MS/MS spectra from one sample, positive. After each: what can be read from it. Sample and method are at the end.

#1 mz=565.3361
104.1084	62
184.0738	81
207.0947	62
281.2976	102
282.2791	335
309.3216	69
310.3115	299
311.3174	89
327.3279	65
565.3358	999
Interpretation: By mass alone: 104.1084 C5H14NO+. Possible markers: 104.1084 (choline). Eluted at 729 s.

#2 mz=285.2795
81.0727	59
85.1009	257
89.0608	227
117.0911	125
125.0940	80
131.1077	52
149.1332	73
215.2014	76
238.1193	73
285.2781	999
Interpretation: Composition C18H37O2+; not identified further. Eluted at 698 s.

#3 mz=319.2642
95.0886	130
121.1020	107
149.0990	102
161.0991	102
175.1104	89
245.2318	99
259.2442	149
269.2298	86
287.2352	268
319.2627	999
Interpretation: Composition C21H35O2+; not identified further. Eluted at 694 s.

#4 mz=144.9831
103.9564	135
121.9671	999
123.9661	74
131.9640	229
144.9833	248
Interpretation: Reads as inorganic or metal-containing ion. A better scan would help confirm this. Eluted at 715 s.

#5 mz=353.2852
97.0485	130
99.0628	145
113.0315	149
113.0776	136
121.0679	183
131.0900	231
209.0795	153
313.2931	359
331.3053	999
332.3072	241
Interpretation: Unknown. Eluted at 699 s.

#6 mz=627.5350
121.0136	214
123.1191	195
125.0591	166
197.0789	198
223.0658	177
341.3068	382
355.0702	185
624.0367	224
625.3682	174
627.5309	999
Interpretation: No annotation. Eluted at 707 s.

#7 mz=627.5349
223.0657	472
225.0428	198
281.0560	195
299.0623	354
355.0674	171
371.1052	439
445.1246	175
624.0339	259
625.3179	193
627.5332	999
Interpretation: Not annotated. Eluted at 704 s.

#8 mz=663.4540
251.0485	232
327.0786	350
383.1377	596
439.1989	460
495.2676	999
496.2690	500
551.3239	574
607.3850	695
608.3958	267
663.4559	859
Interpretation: [M+H]+ of C42H63O4P; a weak lead is Tris(2,4-di-tert-butylphenyl)phosphate, CC(C)(C)c1ccc(OP(=O)(Oc2ccc(C(C)(C)C)cc2C(C)(C)C)Oc2ccc(C(C)(C)C)cc2C(C)(C)C)c(C(C)(C)C)c1 or something close to it. Eluted at 693 s.

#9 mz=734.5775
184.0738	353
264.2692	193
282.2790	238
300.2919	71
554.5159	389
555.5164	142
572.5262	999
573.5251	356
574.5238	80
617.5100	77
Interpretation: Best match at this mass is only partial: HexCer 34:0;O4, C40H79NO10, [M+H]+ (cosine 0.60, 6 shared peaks). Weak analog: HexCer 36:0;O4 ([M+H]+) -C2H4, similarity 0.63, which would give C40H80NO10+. Tentative formulas, best first: C40H80NO10+ (94% of fragment height); C40H81NO8P+ (97% of fragment height). Mass differences fit C6H10O5 to 572.5262, C6H12O6 to 554.5159. Eluted at 724 s.

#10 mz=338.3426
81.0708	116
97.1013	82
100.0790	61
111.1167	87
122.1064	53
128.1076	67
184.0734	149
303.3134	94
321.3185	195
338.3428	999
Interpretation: Mass differences fit NH3 to 321.3185. By mass alone: 111.1167 C8H15+, 97.1013 C7H13+, 81.0708 C6H9+. Eluted at 705 s.

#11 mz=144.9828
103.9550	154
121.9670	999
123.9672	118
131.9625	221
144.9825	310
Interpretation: Reads as inorganic or metal-containing ion. A better scan would help confirm this. Eluted at 714 s.

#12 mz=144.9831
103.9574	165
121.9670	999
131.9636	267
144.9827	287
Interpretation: Reads as inorganic or metal-containing ion. A better scan would help confirm this. Eluted at 708 s.

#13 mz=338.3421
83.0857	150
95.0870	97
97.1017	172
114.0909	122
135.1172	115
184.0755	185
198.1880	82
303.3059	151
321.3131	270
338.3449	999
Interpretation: Mass differences fit H2O + NH3 to 303.3059. By mass alone: 97.1017 C7H13+, 95.0870 C7H11+, 83.0857 C6H11+. Eluted at 704 s.

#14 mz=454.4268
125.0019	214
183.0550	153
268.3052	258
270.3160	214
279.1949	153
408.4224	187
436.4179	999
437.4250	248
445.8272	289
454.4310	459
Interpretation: Ion formula probably C28H56NO3+. Much of the strong signal is not assigned to this ion. Eluted at 716 s.

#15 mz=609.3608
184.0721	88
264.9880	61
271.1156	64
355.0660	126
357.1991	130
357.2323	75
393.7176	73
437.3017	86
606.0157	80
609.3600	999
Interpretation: Reads as siloxane background ion. A better scan would help confirm this. Eluted at 695 s.

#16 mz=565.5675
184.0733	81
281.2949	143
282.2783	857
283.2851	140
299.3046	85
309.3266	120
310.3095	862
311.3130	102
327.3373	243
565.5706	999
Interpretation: [M+H]+ of C36H72N2O2; probably N-[2-(hexadecanoylamino)ethyl]octadecanamide, CCCCCCCCCCCCCCCCCC(=O)NCCNC(=O)CCCCCCCCCCCCCCC or a near isomer. Eluted at 735 s.
Possible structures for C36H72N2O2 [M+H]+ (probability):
- N-[2-(hexadecanoylamino)ethyl]octadecanamide, CCCCCCCCCCCCCCCCCC(=O)NCCNC(=O)CCCCCCCCCCCCCCC (0.71)
- other (0.29)

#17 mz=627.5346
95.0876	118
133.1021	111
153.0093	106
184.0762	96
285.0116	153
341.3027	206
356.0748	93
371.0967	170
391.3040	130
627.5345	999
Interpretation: By mass alone: 133.1021 C10H13+. Eluted at 700 s.

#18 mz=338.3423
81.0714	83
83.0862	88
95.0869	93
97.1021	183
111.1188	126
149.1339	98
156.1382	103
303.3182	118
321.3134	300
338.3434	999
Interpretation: Composition C22H44NO+; not identified further. Eluted at 702 s.

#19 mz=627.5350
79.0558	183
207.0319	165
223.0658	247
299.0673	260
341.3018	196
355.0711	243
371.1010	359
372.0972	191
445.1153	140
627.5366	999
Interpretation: Ion formula probably C41H71O4+. This spectrum alone may not be enough to confirm it. Much of the strong signal is not assigned to this ion. Eluted at 705 s.

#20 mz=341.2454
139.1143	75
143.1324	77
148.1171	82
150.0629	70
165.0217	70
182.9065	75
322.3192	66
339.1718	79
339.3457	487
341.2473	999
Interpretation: Composition C21H34NaO2+; not identified further. Another ion of the same compound would help confirm this. Eluted at 693 s.

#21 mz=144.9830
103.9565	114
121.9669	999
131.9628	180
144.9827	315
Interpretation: Reads as inorganic or metal-containing ion. A better scan would help confirm this. Eluted at 707 s.

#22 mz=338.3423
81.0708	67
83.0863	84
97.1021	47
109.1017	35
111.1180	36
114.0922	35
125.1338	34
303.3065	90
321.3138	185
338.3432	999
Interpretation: Composition C22H44NO+; not identified further. Class: Fatty Acyls. Eluted at 714 s.

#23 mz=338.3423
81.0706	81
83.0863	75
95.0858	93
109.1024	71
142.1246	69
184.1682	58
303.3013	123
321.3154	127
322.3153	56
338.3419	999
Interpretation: Tentatively the lipid FA 22:1 amide (C22H43NO, [M+H]+). Eluted at 717 s.

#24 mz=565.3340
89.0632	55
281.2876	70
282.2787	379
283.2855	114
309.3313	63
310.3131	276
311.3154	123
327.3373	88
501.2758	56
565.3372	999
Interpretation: No confident match or formula. Eluted at 729 s.

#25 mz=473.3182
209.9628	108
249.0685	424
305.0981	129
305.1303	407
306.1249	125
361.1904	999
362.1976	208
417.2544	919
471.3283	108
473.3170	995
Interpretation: Tentative formulas, best first: C31H41N2O2+ (59% of fragment height). Mass differences fit C4H8 to 417.2544. Eluted at 721 s.

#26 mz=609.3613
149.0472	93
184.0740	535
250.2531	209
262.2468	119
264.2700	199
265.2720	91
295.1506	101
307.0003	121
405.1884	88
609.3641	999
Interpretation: Reads as siloxane background ion. A better scan would help confirm this. Eluted at 713 s.

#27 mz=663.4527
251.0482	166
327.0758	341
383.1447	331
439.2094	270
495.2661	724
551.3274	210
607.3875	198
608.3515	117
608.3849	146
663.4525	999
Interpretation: Likely formula C42H63O4P ([M+H]+, ion C42H64O4P+). Class: Organic phosphoric acids and derivatives. Eluted at 723 s.
Possible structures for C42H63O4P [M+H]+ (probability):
- Tris(2,4-di-tert-butylphenyl)phosphate, CC(C)(C)c1ccc(OP(=O)(Oc2ccc(C(C)(C)C)cc2C(C)(C)C)Oc2ccc(C(C)(C)C)cc2C(C)(C)C)c(C(C)(C)C)c1 (0.23)
- tris(2,6-ditert-butylphenyl) phosphate, CC(C)(C)c1cccc(C(C)(C)C)c1OP(=O)(Oc1c(C(C)(C)C)cccc1C(C)(C)C)Oc1c(C(C)(C)C)cccc1C(C)(C)C (0.03)
- other (0.74)

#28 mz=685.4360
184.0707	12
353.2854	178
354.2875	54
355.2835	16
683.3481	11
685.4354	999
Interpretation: [M+Na]+ of C42H63O4P; a weak lead is Tris(2,4-di-tert-butylphenyl)phosphate, CC(C)(C)c1ccc(OP(=O)(Oc2ccc(C(C)(C)C)cc2C(C)(C)C)Oc2ccc(C(C)(C)C)cc2C(C)(C)C)c(C(C)(C)C)c1 or something close to it. Another ion of the same compound would help confirm this. Eluted at 697 s.

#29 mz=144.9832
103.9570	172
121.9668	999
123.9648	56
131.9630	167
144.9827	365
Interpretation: Reads as inorganic or metal-containing ion. A better scan would help confirm this. Eluted at 716 s.

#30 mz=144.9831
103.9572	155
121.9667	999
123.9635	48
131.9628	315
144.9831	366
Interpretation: Reads as inorganic or metal-containing ion. Eluted at 717 s.

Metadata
Sample origin: Mus musculus
MS platform: maXis 4G
Material: peripheral blood plasma
Dose: undiluted
Setting: germ-free
Extract: methanol
Title: GF vs SPF murine portal peripheral blood
